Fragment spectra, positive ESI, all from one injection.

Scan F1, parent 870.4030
strong (>30%): 341.182 [C15H25N4O5+] 303.101 226.119 174.059 [C7H12NO2S+] 155.082 [C7H11N2O2+] 146.064 [C6H12NOS+] 116.071 [C5H10NO2+] 102.055 [C4H8NO2+] 86.097 [C5H12N+] 70.066 [C4H8N+]
medium (5-30%): 416.186 357.179 [C16H21N8O2+] 269.125 [C11H17N4O4+] 228.136 225.124 212.103 198.124 197.129 187.108 [C8H15N2O3+] 104.053 [C4H10NS+] 98.060 [C5H8NO+] 84.045 [C4H6NO+]
Assignment: Tentative composition C37H60N9O13S+. Likely class: Polypeptides. Estimated probability 0.68. Retention 6.5 min.

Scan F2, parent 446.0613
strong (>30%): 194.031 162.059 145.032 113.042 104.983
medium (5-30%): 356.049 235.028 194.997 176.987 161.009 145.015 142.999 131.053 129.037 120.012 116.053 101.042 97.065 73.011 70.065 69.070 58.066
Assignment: Low-mass fragments fit 97.065 C6H9O+, 70.065 C4H8N+, 69.070 C5H9+, 58.066 C3H8N+. Retention 6.6 min.

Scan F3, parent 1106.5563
strong (>30%): 233.129 [C13H17N2O2+] 86.097 [C5H12N+] 70.066 [C4H8N+]
medium (5-30%): 1016.419 582.886 358.136 343.162 [C14H23N4O6+] 341.106 261.123 [C14H17N2O3+] 247.104 [C8H15N4O5+] 233.165 [C14H21N2O+] 230.077 [C8H12N3O5+] 188.144 [C13H18N+] 185.056 [C7H9N2O4+] 183.150 [C10H19N2O+] 136.076 [C8H10NO+] 132.077 [C4H10N3O2+] 120.081 [C8H10N+] 101.071 [C4H9N2O+] 87.056 [C3H7N2O+] 84.045 [C4H6NO+] 70.029 [C3H4NO+]
Assignment: Tentative composition C53H76N11O15+. Estimated probability 0.71. Retention 6.5 min.

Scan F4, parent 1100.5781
strong (>30%): 337.224 [C17H29N4O3+] 230.114 [C9H16N3O4+] 217.134 [C13H17N2O+] 183.149 [C10H19N2O+] 155.082 [C7H11N2O2+] 70.066 [C4H8N+]
medium (5-30%): 365.219 263.139 [C14H19N2O3+] 252.135 [C12H18N3O3+] 245.129 [C14H17N2O2+] 240.171 [C12H22N3O2+] 235.144 [C13H19N2O2+] 136.076 [C8H10NO+] 127.087 [C6H11N2O+] 120.081 [C8H10N+] 72.081 [C4H10N+]
weak (<5%): 360.192 213.087 [C9H13N2O4+] 211.144 197.129 169.134 133.061
Assignment: Tentatively CCC(C)C(NC(=O)C1CCCN1C(=O)CNC(=O)C1CCCN1C(=O)C(Cc1ccccc1)NC(=O)C1CCCN1C(=O)C(Cc1ccc(O)cc1)NC(=O)C(N)C(C)C)C(=O)N1CCCC1C(=O)NC(CC(N)=O)C(=O)O or a related isomer (C55H77N11O13, [M+H]+). Likely class: Carboxylic acids and derivatives. Estimated probability 0.56. Retention 6.4 min.
Ranked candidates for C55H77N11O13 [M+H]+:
  CCC(C)C(NC(=O)C1CCCN1C(=O)CNC(=O)C1CCCN1C(=O)C(Cc1ccccc1)NC(=O)C1CCCN1C(=O)C(Cc1ccc(O)cc1)NC(=O)C(N)C(C)C)C(=O)N1CCCC1C(=O)NC(CC(N)=O)C(=O)O, p=0.56
  none of these, p=0.44

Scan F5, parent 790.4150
strong (>30%): 229.155 [C11H21N2O3+] 70.066 [C4H8N+]
medium (5-30%): 383.230 [C18H31N4O5+] 286.176 [C13H24N3O4+] 261.124 [C14H17N2O3+] 233.129 [C13H17N2O2+] 217.134 [C13H17N2O+] 183.149 [C10H19N2O+] 155.082 [C7H11N2O2+] 136.076 [C8H10NO+] 127.087 [C6H11N2O+] 120.081 [C8H10N+]
weak (<5%): 270.148 252.133 245.129 [C14H17N2O2+] 86.097
Assignment: Tentatively CCC(C)C(NC(=O)C1CCCN1C(=O)CNC(=O)C1CCCN1C(=O)C(Cc1ccccc1)NC(=O)C1CCCN1C(=O)C(N)Cc1ccc(O)cc1)C(=O)O or a related isomer (C41H55N7O9, [M+H]+). Estimated probability 0.70. Retention 6.5 min.
Ranked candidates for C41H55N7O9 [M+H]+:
  CCC(C)C(NC(=O)C1CCCN1C(=O)CNC(=O)C1CCCN1C(=O)C(Cc1ccccc1)NC(=O)C1CCCN1C(=O)C(N)Cc1ccc(O)cc1)C(=O)O, p=0.70
  CC(C)CC(NC(=O)C1CCCN1C(=O)CNC(=O)C1CCCN1C(=O)C(Cc1ccccc1)NC(=O)C1CCCN1C(=O)C(N)Cc1ccc(O)cc1)C(=O)O (in silico), p=0.03
  none of these, p=0.27

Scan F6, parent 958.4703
strong (>30%): 412.220 303.101 226.119 [C10H16N3O3+] 187.108 [C8H15N2O3+] 174.058 155.082 [C7H11N2O2+] 146.064 102.055 [C4H8NO2+] 70.066 [C4H8N+]
medium (5-30%): 416.186 357.178 340.163 339.166 269.126 [C12H13N8+] 225.123 212.103 [C9H14N3O3+] 198.125 [C9H16N3O2+] 197.130 [C10H17N2O2+] 104.053 98.060 [C5H8NO+] 86.097 [C5H12N+] 84.045 [C4H6NO+]
Assignment: Tentative composition C48H64N9O12+. This ion alone may not settle the call. Estimated probability 0.76. Retention 6.4 min.

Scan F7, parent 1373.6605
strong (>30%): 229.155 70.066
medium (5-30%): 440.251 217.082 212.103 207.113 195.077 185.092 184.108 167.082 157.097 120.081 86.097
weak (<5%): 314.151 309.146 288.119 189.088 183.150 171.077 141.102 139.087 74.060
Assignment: Low-mass fragments fit 167.082 C8H11N2O2+, 157.097 C7H13N2O2+, 120.081 C8H10N+, 86.097 C5H12N+, 70.066 C4H8N+. Commonly read as 120.081 (phenylalanine immonium), 70.066 (proline immonium), though other structures fit. Retention 6.6 min.

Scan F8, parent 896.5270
strong (>30%): 245.129 [C14H17N2O2+] 217.134 [C13H17N2O+] 120.081 [C8H10N+] 70.066 [C4H8N+]
medium (5-30%): 455.266 427.270 342.182 [C19H24N3O3+] 242.150 [C11H20N3O3+] 233.165 [C14H21N2O+] 227.103 [C10H15N2O4+] 226.119 [C10H16N3O3+] 199.144 [C10H19N2O2+] 195.113 [C10H15N2O2+] 171.150 [C9H19N2O+] 169.134 [C9H17N2O+] 167.118 [C9H15N2O+] 126.055 [C6H8NO2+] 116.071 [C5H10NO2+] 101.071 [C4H9N2O+] 98.060 [C5H8NO+] 86.097 [C5H12N+] 72.081 [C4H10N+]
Assignment: Tentative composition C45H70N9O10+. Likely class: Carboxylic acids and derivatives. Estimated probability 0.76. Retention 6.5 min.

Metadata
Organism or sample type: Bacteroides thetaiotaomicron
Acquired on: Q Exactive
Method: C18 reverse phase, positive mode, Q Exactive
Extract: C18 SPE, methanol-water (1:1)
Time: 0 h
Medium: PSB
Treatment: Onions extract
Strain: VPI-5482
Data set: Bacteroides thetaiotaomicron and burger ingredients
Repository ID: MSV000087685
